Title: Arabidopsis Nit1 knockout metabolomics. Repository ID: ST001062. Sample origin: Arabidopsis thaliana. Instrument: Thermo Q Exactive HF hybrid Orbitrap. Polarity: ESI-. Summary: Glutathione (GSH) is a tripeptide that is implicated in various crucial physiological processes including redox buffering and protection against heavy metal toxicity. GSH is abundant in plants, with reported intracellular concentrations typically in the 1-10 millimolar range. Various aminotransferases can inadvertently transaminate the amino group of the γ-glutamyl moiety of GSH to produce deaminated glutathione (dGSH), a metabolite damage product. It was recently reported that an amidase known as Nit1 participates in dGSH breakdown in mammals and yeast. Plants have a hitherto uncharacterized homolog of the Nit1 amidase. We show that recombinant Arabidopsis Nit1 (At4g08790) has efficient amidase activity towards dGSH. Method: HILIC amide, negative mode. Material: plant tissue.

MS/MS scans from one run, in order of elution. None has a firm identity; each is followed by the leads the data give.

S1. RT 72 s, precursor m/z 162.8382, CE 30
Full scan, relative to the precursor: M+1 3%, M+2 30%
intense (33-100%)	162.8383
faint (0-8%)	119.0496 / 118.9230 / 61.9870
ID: Reads as inorganic or metal-containing ion. This scan alone may not settle the call. Confidence 0.78.

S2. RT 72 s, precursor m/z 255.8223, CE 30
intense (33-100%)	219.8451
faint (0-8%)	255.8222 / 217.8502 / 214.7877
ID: Reads as inorganic or metal-containing ion. This scan alone may not settle the call. Confidence 0.78.

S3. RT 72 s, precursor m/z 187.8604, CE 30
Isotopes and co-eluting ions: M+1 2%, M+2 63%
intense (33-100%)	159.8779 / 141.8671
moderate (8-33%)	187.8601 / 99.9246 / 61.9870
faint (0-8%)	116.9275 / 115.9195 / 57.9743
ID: Reads as inorganic or metal-containing ion. Confidence 0.80.

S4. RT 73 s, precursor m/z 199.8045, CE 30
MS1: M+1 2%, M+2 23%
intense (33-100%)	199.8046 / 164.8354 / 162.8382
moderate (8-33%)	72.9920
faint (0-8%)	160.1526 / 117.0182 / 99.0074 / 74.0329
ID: Reads as inorganic or metal-containing ion. Confidence 0.80.

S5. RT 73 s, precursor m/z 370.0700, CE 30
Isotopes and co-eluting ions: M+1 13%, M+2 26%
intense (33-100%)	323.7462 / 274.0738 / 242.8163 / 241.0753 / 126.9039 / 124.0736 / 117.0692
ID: Tentative composition C16H17ClNO7-. This ion alone may not settle the call. Much of the strong signal is not assigned to this ion.

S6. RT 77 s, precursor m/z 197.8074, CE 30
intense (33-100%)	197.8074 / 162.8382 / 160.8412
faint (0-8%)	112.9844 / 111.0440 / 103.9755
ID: Reads as inorganic or metal-containing ion. Confidence 0.80.

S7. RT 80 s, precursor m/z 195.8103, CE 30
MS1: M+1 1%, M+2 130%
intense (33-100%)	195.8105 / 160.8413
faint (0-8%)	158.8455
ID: Reads as inorganic or metal-containing ion. Confidence 0.80.

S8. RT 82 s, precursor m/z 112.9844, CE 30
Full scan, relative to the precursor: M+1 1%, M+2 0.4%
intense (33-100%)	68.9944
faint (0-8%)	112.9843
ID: Likely Trifluoroacetic acid, O=C(O)C(F)(F)F (C2HF3O2, [M-H]-). Confidence 0.82.
Structure candidates for C2HF3O2 [M-H]-, most likely first: Trifluoroacetic acid, O=C(O)C(F)(F)F: 0.82 | something else: 0.18
Fragment ions: 112.9843 = precursor | 68.9944 = CF3- (loss of CO2)

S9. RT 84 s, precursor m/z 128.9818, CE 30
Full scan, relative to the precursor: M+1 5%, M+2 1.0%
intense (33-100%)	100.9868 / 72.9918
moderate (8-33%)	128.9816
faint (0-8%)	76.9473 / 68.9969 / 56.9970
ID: Ion C4HO5-, likely [M-H]- of C4H2O5; structure open. Confidence 0.76.
Fragment ions: 128.9816 = precursor | 100.9868 = C3HO4- (loss of CO) | 72.9918 = C2HO3- (loss of C2O2)

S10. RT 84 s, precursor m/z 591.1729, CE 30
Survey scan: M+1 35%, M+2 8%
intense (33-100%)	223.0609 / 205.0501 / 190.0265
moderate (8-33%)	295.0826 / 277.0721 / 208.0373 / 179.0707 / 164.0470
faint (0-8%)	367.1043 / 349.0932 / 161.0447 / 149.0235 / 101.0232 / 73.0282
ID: Likely Disinapoyl Hexoside, COc1cc(C=CC(=O)OC2OC(CO)C(O)C(O)C2OC(=O)C=Cc2cc(OC)c(O)c(OC)c2)cc(OC)c1O or a close isomer (C28H32O14, [M-H]-). Class: Cinnamic acids and derivatives. Confidence 0.88.
Structure candidates for C28H32O14 [M-H]-, most likely first: Disinapoyl Hexoside, COc1cc(C=CC(=O)OC2OC(CO)C(O)C(O)C2OC(=O)C=Cc2cc(OC)c(O)c(OC)c2)cc(OC)c1O: 0.26 | something else: 0.74
Fragment ions: 349.0932 = C10H21O13- | 223.0609 = C11H11O5- | 205.0501 = C11H9O4- | 179.0707 = C10H11O3- | 161.0447 = C6H9O5- | 149.0235 = C8H5O3- | 101.0232 = C4H5O3- | 73.0282 = C3H5O2-

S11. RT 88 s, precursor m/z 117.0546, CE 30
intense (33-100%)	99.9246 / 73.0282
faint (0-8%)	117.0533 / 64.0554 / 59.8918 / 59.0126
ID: By mass alone: 73.0282 C3H5O2-, 59.0126 C2H3O2-. No formula scored well. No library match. The spectrum may be mixed.

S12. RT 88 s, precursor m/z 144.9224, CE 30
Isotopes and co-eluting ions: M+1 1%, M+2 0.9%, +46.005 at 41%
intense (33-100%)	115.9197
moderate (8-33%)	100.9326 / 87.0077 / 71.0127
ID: Reads as inorganic or metal-containing ion. Confidence 0.80.

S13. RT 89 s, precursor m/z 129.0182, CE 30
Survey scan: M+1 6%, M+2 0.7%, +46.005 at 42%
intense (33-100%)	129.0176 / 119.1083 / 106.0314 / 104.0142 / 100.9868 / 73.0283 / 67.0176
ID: Ion formula C5H5O4-; adduct and structure open. This scan alone may not settle the call. Confidence 0.91.
Fragment ions: 129.0176 = precursor | 100.9868 = C3HO4- (loss of C2H4) | 73.0283 = C3H5O2- (loss of C2O2) | 67.0176 = C4H3O- (loss of CH2O3)

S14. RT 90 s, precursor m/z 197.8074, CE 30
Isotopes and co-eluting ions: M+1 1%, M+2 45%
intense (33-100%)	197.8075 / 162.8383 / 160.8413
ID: Reads as inorganic or metal-containing ion. This scan alone may not settle the call. Confidence 0.74.

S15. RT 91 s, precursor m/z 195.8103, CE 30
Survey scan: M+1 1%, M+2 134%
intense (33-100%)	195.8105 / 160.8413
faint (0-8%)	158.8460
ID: Reads as inorganic or metal-containing ion. Confidence 0.80.

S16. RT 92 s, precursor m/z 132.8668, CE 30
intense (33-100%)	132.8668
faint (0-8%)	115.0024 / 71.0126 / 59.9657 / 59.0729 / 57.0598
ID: No formula scored well. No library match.

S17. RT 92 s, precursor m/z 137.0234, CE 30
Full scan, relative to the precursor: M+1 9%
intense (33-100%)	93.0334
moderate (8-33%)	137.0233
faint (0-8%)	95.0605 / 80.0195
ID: Ion C7H5O3-, likely [M-H]- of C7H6O3; structure open. This scan alone may not settle the call. Confidence 0.73.
Structure candidates for C7H6O3 [M-H]-, most likely first: Salicylic acid, O=C(O)c1ccccc1O: 0.23 | 4-Hydroxybenzoic acid, O=C(O)c1ccc(O)cc1: 0.12 | O=C(O)C1=CC(=CO)C=C1: 0.07 | 3-hydroxybenzoic acid, O=C(O)c1cccc(O)c1: 0.07 | something else: 0.51
Fragment ions: 137.0233 = precursor | 93.0334 = C6H5O- (loss of CO2)

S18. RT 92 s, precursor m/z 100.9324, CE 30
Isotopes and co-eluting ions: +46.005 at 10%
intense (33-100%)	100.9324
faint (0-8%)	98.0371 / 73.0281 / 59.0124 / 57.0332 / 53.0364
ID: No formula scored well. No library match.

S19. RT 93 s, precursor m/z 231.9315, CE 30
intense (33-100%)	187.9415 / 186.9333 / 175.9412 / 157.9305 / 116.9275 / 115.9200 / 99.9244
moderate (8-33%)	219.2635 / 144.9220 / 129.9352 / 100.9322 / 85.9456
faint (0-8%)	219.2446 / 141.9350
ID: Reads as inorganic or metal-containing ion. Confidence 0.80.

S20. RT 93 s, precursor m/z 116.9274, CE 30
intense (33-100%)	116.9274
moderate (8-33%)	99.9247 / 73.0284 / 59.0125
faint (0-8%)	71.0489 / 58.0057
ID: No formula scored well. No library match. The spectrum may be mixed.

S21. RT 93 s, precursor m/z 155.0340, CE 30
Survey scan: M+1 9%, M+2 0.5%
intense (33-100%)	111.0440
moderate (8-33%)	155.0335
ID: Tentative composition C7H7O4-. This ion alone may not settle the call. Confidence 0.87.
Fragment ions: 155.0335 = precursor | 111.0440 = C6H7O2- (loss of CO2)

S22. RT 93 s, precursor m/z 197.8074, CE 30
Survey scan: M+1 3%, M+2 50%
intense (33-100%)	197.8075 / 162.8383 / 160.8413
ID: Reads as inorganic or metal-containing ion. This scan alone may not settle the call. Confidence 0.72.

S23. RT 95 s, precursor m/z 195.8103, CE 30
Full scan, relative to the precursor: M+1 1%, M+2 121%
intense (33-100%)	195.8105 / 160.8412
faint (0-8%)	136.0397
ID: Reads as inorganic or metal-containing ion. This scan alone may not settle the call. Confidence 0.76.

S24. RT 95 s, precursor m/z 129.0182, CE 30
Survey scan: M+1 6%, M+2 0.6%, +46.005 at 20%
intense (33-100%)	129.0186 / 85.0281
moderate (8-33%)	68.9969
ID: Ion formula C5H5O4-; adduct and structure open. This scan alone may not settle the call. Confidence 0.98.
Fragment ions: 129.0186 = precursor | 85.0281 = C4H5O2- (loss of CO2) | 68.9969 = C3HO2- (loss of C2H4O2)

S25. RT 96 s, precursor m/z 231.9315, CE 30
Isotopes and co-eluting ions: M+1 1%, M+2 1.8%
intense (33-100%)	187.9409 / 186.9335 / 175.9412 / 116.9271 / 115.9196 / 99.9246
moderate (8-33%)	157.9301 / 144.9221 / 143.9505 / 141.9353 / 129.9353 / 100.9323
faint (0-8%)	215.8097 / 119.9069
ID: Reads as inorganic or metal-containing ion. Confidence 0.80.

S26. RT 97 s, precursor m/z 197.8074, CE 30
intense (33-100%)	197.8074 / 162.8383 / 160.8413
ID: Reads as inorganic or metal-containing ion. This scan alone may not settle the call. Confidence 0.54.

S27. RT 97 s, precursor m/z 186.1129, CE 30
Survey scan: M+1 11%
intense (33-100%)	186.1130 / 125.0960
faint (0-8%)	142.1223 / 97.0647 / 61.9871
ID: Tentatively 9-amino-9-oxononanoic acid, NC(=O)CCCCCCCC(=O)O or a related isomer (C9H17NO3, [M-H]-). Confidence 0.52.
Structure candidates for C9H17NO3 [M-H]-, most likely first: 9-amino-9-oxononanoic acid, NC(=O)CCCCCCCC(=O)O: 0.37 | 8-amino-2-methyl-8-oxooctanoic acid, CC(CCCCCC(N)=O)C(=O)O: 0.04 | something else: 0.59
Fragment ions: 186.1130 = precursor | 142.1223 = C8H16NO- (loss of CO2) | 125.0960 = C8H13O- (loss of CH3NO2)

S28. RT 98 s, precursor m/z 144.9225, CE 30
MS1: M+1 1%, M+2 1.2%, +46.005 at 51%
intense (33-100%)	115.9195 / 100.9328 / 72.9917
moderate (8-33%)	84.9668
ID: Reads as inorganic or metal-containing ion. Confidence 0.80.

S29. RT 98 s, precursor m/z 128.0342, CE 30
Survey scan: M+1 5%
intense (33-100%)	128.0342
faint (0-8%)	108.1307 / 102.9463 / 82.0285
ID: Ion formula C5H6NO3-; adduct and structure open. This scan alone may not settle the call.
